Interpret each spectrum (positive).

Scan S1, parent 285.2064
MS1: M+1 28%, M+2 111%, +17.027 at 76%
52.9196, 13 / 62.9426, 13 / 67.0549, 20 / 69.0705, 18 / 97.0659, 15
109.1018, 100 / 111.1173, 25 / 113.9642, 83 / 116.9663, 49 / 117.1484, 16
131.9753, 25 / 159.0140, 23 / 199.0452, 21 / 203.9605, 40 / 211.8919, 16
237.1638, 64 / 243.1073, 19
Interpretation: Unknown. RT 342 s. CE 30.

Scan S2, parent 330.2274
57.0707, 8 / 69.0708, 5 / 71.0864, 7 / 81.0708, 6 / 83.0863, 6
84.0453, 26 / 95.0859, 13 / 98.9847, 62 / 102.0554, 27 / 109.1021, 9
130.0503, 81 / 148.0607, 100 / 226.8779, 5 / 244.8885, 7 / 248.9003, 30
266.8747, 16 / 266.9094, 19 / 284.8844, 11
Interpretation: Likely glutamate dodecanoic acid, CCCCCCCCCCCC(=O)NC(CCC(=O)O)C(=O)O or a close isomer (C17H31NO5, [M+H]+). Estimated probability 0.87. The spectrum may be mixed. RT 356 s. CE 30.
Ranked candidates for C17H31NO5 [M+H]+: glutamate dodecanoic acid, CCCCCCCCCCCC(=O)NC(CCC(=O)O)C(=O)O 0.87; something else 0.13
Peak assignments: 57.0707 C4H9+; 69.0708 C5H9+; 71.0864 C5H11+; 81.0708 C6H9+; 83.0863 C6H11+; 84.0453 C4H6NO+; 95.0859 C7H11+; 102.0554 C4H8NO2+; 109.1021 C8H13+; 130.0503 C5H8NO3+; 148.0607 C5H10NO4+ (loss of C12H22O)

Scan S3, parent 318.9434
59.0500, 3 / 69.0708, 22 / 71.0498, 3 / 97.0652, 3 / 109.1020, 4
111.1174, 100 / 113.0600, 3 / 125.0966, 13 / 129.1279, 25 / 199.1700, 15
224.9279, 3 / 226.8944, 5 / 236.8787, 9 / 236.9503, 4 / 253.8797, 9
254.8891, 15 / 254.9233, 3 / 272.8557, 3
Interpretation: No annotation. The spectrum may be mixed. RT 342 s. CE 30.

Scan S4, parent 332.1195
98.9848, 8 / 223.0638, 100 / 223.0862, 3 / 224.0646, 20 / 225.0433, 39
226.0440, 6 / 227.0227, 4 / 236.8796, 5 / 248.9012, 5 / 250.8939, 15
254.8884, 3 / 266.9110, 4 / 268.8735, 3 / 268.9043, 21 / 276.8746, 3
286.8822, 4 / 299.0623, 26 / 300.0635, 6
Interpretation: Reads as siloxane background ion. Estimated probability 0.95. The spectrum may be mixed. RT 328 s. CE 30.

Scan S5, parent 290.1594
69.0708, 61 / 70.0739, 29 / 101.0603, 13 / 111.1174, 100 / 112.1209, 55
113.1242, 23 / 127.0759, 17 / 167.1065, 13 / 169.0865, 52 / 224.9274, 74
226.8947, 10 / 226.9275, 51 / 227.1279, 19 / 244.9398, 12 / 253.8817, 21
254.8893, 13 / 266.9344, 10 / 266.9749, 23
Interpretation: Ion formula probably C13H24NO6+. The call may need more than this one scan. Some main peaks are unassigned, so the spectrum may be mixed. The spectrum may be mixed. RT 384 s. CE 30.

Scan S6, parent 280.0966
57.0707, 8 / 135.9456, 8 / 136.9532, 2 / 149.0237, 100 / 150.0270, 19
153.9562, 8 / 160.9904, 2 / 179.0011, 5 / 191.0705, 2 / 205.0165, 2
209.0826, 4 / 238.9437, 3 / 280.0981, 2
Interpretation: Formula candidates: C17H14NO3+ (31% of fragment height). The spectrum may be mixed. RT 336 s. CE 30.

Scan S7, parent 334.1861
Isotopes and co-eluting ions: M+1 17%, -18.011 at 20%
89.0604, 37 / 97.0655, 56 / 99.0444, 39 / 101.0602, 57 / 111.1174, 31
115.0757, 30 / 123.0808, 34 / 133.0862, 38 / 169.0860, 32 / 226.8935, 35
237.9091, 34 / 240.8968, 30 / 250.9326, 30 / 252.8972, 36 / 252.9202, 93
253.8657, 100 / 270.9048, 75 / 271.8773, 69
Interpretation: Ion formula probably C15H28NO7+. The call may need more than this one scan. Some main peaks are unassigned, so the spectrum may be mixed. RT 364 s. CE 30.

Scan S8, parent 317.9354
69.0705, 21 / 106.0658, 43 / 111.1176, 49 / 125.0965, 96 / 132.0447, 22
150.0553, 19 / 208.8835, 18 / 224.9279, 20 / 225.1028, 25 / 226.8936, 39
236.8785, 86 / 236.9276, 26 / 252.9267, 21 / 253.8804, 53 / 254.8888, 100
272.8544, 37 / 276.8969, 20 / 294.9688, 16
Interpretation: No confident match or formula. The spectrum may be mixed. RT 354 s. CE 30.

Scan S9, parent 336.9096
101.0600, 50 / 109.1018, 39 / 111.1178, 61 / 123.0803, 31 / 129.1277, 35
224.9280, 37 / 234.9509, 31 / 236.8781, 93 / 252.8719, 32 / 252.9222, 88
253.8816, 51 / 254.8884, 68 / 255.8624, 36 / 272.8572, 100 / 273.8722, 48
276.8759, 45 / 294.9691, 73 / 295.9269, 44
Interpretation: Reads as inorganic or metal-containing ion. Estimated probability 0.65. The spectrum may be mixed. RT 378 s. CE 30.

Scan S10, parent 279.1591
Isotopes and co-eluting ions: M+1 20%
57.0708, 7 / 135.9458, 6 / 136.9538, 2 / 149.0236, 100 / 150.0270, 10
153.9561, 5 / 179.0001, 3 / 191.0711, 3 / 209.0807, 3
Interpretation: [M+H]+ of C16H22O4; a weak lead is Dibutyl phthalate, CCCCOC(=O)c1ccccc1C(=O)OCCCC or something close to it. Estimated probability 0.54. RT 346 s. CE 30.
Ranked candidates for C16H22O4 [M+H]+: Dibutyl phthalate, CCCCOC(=O)c1ccccc1C(=O)OCCCC 0.54; Diisobutyl phthalate, CC(C)COC(=O)c1ccccc1C(=O)OCC(C)C 0.11; something else 0.35
Peak assignments: 57.0708 C4H9+; 149.0236 C8H5O3+ (loss of C8H18O)

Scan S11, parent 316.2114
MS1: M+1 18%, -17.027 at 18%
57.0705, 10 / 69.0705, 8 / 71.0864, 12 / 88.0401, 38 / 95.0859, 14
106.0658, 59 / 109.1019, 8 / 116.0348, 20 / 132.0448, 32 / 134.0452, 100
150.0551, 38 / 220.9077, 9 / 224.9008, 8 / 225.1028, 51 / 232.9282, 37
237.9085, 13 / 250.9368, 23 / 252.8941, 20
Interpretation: Ion formula probably C16H30NO5+. Estimated probability 0.77. RT 344 s. CE 30.
Peak assignments: 57.0705 C4H9+; 69.0705 C5H9+; 71.0864 C5H11+; 88.0401 C3H6NO2+; 95.0859 C7H11+; 106.0658 C7H8N+; 109.1019 C8H13+; 116.0348 C4H6NO3+; 132.0448 C8H6NO+ (loss of C8H24O4); 134.0452 C4H8NO4+ (loss of C12H22O); 150.0551 C8H8NO2+ (loss of C8H22O3)

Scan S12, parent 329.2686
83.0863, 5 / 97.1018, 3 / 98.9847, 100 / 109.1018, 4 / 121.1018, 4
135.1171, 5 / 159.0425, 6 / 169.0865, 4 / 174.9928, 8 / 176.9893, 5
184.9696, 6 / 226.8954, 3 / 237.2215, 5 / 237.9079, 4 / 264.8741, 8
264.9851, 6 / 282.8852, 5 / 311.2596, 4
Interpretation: Ion formula probably C19H37O4+. Some main peaks are unassigned, so the spectrum may be mixed. The spectrum may be mixed. RT 349 s. CE 30.

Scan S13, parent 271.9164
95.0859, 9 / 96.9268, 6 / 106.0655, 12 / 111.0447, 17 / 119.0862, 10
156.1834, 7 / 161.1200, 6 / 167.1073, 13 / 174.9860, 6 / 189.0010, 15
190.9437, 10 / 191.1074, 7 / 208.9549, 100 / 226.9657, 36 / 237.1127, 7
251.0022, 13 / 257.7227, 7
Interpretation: No annotation. The spectrum may be mixed. RT 370 s. CE 30.

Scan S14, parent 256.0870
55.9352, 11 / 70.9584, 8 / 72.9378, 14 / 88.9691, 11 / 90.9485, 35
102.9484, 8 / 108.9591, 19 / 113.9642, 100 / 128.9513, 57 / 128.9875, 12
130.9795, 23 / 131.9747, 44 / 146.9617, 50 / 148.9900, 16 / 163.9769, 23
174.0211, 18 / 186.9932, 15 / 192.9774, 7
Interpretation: Likely iron adduct ion: FeC10H20N2O2+. Estimated probability 0.95. RT 386 s. CE 30.

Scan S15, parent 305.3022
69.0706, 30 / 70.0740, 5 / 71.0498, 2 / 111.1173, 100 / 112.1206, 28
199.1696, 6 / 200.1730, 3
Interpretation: Ion formula probably C21H38N+. The selected precursor is its M+1 isotope peak. Estimated probability 0.56. The spectrum may be mixed. RT 324 s. CE 30.

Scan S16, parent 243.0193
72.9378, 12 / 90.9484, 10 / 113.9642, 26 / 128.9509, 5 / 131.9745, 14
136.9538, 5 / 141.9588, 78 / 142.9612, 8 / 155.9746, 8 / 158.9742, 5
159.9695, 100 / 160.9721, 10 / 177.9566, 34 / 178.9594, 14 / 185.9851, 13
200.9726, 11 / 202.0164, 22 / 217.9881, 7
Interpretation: Reads as inorganic or metal-containing ion. Estimated probability 0.80. RT 334 s. CE 30.

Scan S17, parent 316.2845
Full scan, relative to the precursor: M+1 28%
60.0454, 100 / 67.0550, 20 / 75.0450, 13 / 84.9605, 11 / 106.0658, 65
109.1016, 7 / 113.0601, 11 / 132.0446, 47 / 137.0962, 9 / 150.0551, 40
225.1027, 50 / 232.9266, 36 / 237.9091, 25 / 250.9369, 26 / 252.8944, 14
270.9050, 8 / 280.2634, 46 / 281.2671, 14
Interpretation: Ion C18H38NO3+, likely [M+H]+ of C18H37NO3; structure open. RT 368 s. CE 30.

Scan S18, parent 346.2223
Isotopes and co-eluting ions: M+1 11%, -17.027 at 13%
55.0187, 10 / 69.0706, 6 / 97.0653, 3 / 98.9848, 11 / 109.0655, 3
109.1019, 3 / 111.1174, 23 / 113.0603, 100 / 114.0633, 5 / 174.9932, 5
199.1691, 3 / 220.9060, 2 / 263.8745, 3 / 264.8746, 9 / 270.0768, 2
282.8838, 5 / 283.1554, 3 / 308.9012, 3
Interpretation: Ion formula probably C17H32NO6+. Estimated probability 0.69. RT 370 s. CE 30.
Peak assignments: 55.0187 C3H3O+; 69.0706 C5H9+; 111.1174 C8H15+; 113.0603 C6H9O2+

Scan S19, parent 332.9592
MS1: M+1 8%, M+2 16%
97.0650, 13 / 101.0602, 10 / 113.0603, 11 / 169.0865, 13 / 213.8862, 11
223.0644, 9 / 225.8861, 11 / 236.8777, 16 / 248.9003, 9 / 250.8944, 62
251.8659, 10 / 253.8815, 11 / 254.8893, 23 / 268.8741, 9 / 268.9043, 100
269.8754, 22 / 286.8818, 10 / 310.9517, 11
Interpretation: Reads as inorganic or metal-containing ion. Estimated probability 0.80. RT 376 s. CE 30.

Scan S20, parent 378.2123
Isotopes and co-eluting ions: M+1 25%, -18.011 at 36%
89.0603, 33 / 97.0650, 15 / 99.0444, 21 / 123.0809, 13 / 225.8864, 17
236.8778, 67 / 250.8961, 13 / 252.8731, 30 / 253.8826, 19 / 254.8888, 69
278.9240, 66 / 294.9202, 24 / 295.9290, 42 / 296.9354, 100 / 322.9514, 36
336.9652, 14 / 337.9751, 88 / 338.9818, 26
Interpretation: Ion formula probably C17H32NO8+. The call may need more than this one scan. Some main peaks are unassigned, so the spectrum may be mixed. RT 334 s. CE 30.

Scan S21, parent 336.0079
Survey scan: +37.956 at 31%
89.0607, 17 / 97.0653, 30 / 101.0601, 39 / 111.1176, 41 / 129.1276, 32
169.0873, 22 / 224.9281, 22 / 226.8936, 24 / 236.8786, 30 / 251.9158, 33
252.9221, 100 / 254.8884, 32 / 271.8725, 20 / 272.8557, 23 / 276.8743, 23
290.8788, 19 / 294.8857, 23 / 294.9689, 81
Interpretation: Reads as metal adduct ion. Estimated probability 0.54. RT 324 s. CE 30.

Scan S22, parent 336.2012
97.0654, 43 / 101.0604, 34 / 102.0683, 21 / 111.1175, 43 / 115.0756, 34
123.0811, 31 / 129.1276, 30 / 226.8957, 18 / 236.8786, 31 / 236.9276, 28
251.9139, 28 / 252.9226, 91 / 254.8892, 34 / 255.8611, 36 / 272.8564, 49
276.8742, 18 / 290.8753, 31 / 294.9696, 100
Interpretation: Ion formula probably C15H30NO7+. The call may need more than this one scan. Some main peaks are unassigned, so the spectrum may be mixed. The spectrum may be mixed. RT 343 s. CE 30.

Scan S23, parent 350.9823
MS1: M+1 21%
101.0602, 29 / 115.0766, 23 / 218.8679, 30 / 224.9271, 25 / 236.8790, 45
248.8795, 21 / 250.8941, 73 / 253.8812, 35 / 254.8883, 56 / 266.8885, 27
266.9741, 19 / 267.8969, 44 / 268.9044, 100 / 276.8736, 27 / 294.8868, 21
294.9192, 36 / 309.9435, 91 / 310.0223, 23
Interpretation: Reads as inorganic or metal-containing ion. Estimated probability 0.80. RT 366 s. CE 30.

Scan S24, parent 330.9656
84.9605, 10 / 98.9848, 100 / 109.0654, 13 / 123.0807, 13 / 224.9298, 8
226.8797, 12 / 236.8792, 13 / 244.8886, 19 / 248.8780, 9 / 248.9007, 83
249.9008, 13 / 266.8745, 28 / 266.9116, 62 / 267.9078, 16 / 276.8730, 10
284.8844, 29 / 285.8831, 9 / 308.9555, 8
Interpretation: Reads as inorganic or metal-containing ion. Estimated probability 0.80. The spectrum may be mixed. RT 368 s. CE 30.

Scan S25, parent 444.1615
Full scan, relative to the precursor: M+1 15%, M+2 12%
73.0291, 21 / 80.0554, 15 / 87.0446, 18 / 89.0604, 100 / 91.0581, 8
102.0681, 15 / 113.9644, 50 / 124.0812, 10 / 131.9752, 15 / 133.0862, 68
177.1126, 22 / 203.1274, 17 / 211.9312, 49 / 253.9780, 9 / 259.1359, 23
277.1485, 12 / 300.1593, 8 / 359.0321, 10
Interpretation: Unassigned. RT 360 s. CE 30.

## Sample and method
Species named by the depositors: Reticulitermes speratus
Acquired on: Q Exactive
Sample metadata: isolate: QF_MT552; tissue: Queen food; organism: Reticulitermes speratus
